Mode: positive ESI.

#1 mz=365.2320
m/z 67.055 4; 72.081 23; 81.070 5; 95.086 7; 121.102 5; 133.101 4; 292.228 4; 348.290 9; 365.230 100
Low-mass fragments fit 133.101 C10H13+, 95.086 C7H11+, 81.070 C6H9+, 72.081 C4H10N+, 67.055 C5H7+. tR 314 s.

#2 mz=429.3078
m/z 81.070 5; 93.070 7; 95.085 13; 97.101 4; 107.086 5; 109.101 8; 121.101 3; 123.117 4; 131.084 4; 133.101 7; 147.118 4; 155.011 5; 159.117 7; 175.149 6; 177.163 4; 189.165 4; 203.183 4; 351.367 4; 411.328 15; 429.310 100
Low-mass fragments fit 159.117 C12H15+, 147.118 C11H15+, 133.101 C10H13+, 123.117 C9H15+, 121.101 C9H13+, 109.101 C8H13+, 107.086 C8H11+, 97.101 C7H13+, 95.085 C7H11+, 93.070 C7H9+, 81.070 C6H9+. tR 335 s.

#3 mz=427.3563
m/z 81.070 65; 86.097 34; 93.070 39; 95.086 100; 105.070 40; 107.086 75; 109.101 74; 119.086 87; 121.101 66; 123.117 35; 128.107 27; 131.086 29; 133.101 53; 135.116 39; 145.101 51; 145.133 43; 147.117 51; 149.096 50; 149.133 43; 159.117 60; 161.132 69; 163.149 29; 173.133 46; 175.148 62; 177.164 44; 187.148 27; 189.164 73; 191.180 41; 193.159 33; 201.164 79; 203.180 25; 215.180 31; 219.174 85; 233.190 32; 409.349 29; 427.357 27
Low-mass fragments fit 173.133 C13H17+, 163.149 C12H19+, 161.132 C12H17+, 159.117 C12H15+, 149.133 C11H17+, 149.096 C10H13O+, 147.117 C11H15+, 145.101 C11H13+, 135.116 C10H15+, 133.101 C10H13+, 131.086 C10H11+, 128.107 C7H14NO+, 123.117 C9H15+, 121.101 C9H13+, 119.086 C9H11+, 109.101 C8H13+, 107.086 C8H11+, 105.070 C8H9+, 95.086 C7H11+, 93.070 C7H9+, 86.097 C5H12N+, 81.070 C6H9+. Possible markers: 86.097 (leucine or isoleucine immonium). tR 350 s.

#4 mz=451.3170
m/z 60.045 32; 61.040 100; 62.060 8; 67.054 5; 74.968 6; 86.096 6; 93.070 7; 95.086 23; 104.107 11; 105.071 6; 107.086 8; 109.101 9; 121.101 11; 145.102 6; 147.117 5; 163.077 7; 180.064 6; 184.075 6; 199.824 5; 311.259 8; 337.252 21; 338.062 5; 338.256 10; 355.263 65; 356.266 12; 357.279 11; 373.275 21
Formula candidates: C25H43N2O5+ (score 0.75, explains 93%). Assuming C25H43N2O5+: assigned ions: 373.275 C24H37O3+, 357.279 C24H37O2+, 355.263 C24H35O2+, 337.252 C24H33O+, 311.259 C19H35O3+, 184.075 C12H10NO+, 147.117 C11H15+, 145.102 C11H13+, 121.101 C9H13+, 109.101 C8H13+, 107.086 C8H11+, 105.071 C8H9+, 104.107 C5H14NO+, 95.086 C7H11+, 93.070 C7H9+, 86.096 C5H12N+, 67.054 C5H7+, 62.060 C2H8NO+, 60.045 C2H6NO+. tR 347 s.

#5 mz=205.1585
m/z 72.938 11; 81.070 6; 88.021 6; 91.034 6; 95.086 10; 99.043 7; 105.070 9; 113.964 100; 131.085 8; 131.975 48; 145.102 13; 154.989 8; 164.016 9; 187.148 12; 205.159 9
Composition C14H21O+; not identified further. Some main peaks are unassigned, so the spectrum may be mixed. tR 381 s.

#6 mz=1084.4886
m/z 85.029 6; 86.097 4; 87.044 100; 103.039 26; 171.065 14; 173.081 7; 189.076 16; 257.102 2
Low-mass fragments fit 103.039 C4H7O3+, 87.044 C4H7O2+, 85.029 C4H5O2+. tR 321 s.

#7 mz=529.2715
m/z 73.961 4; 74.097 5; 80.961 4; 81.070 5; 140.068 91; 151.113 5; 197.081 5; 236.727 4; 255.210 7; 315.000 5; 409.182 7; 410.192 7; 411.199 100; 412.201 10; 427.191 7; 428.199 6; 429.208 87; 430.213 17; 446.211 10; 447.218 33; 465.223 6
Low-mass fragments fit 151.113 C10H15O+, 74.097 C4H12N+. tR 347 s.

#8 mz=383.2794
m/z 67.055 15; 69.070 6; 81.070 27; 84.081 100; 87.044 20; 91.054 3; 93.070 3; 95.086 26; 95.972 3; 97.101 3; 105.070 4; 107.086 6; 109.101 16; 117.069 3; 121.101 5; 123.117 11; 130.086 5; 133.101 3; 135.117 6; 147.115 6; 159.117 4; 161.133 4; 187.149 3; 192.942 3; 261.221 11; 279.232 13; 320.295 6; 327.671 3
Low-mass fragments fit 135.117 C10H15+, 123.117 C9H15+, 121.101 C9H13+, 109.101 C8H13+, 107.086 C8H11+, 95.086 C7H11+, 87.044 C4H7O2+, 84.081 C5H10N+, 81.070 C6H9+, 69.070 C5H9+, 67.055 C5H7+. Possible markers: 84.081 (lysine or pipecolate immonium). tR 340 s.

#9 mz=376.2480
m/z 55.919 3; 69.070 17 [C5H9+]; 73.990 3; 81.070 3; 91.054 5 [C7H7+]; 93.070 5 [C7H9+]; 95.085 6 [C7H11+]; 109.101 6 [C8H13+]; 121.101 6 [C9H13+]; 123.044 3; 123.080 4; 128.107 14 [C7H14NO+]; 133.032 3; 133.065 4 [C9H9O+]; 133.102 4; 135.116 6 [C10H15+]; 147.117 4 [C11H15+]; 149.133 5 [C11H17+]; 161.133 3; 211.017 3; 252.123 100 [C13H18NO4+ (C9H16 lost)]; 253.127 4; 308.185 24 [C17H26NO4+ (C5H8 lost)]; 320.186 12 [C18H26NO4+ (C4H8 lost)]; 357.280 18; 358.283 11; 373.154 3
Composition C22H34NO4+; not identified further. A better scan would help confirm this. tR 340 s.

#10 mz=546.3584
m/z 57.055 6; 146.060 32 [C9H8NO+]; 192.066 13 [C10H10NO3+]; 346.177 7 [C16H29NO5P+]; 355.264 13; 379.431 7; 500.233 10; 546.358 100 [precursor]
Best ion formula, uncertain: C28H53NO7P+. A better scan would help confirm this. tR 354 s.

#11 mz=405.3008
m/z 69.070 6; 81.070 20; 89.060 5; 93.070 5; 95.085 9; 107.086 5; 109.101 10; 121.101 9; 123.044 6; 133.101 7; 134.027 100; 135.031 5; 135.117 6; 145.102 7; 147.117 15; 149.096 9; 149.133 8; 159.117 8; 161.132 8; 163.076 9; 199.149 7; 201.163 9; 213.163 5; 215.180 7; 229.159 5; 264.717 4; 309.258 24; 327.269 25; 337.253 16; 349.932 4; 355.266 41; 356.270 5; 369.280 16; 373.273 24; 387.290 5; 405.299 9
Composition C25H41O4+; not identified further. tR 375 s.

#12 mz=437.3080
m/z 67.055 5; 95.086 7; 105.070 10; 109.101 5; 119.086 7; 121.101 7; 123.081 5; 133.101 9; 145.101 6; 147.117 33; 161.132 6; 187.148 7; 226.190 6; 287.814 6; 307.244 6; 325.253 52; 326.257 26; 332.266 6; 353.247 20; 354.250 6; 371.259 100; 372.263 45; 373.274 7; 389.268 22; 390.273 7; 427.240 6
Best ion formula, uncertain: C22H45O8+. Possibly formed in the source. Some main peaks are unassigned, so the spectrum may be mixed. tR 329 s.

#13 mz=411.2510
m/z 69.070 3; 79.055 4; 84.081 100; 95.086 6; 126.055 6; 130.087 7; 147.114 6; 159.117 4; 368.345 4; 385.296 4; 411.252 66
Low-mass fragments fit 130.087 C6H12NO2+, 95.086 C7H11+, 84.081 C5H10N+. Possible markers: 84.081 (lysine or pipecolate immonium). tR 376 s.

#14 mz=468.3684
m/z 79.054 4 [C6H7+]; 81.070 6 [C6H9+]; 93.070 4; 95.086 13 [C7H11+]; 97.101 6 [C7H13+]; 105.070 4 [C8H9+]; 107.086 15 [C8H11+]; 109.101 5 [C8H13+]; 119.086 14 [C9H11+]; 121.101 12 [C9H13+]; 123.081 4; 123.117 4; 131.086 3; 133.101 12 [C10H13+]; 135.117 5 [C10H15+]; 145.101 6 [C11H13+]; 147.117 16 [C11H15+]; 149.132 5 [C11H17+]; 159.117 20 [C12H15+]; 161.133 15 [C12H17+]; 173.133 5 [C13H17+]; 175.149 4; 187.148 5 [C14H19+]; 199.149 4; 213.163 4 [C16H21+]; 230.106 3; 231.176 4; 241.196 4 [C18H25+]; 249.185 5 [C16H25O2+]; 289.215 17; 303.232 6; 379.300 3; 397.310 52 [C27H41O2+ (H9NO3 lost)]; 398.313 10; 415.321 100 [C27H43O3+ (2 H2O + NH3 lost)]; 416.324 12
Likely formula C27H46O5 ([M+NH4]+, ion C27H50NO5+). Likely class: Steroids and steroid derivatives. A better scan would help confirm this. tR 315 s.

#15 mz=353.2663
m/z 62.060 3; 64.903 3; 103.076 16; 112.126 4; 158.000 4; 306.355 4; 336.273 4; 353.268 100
Low-mass fragments fit 103.076 C5H11O2+, 62.060 C2H8NO+. tR 359 s.
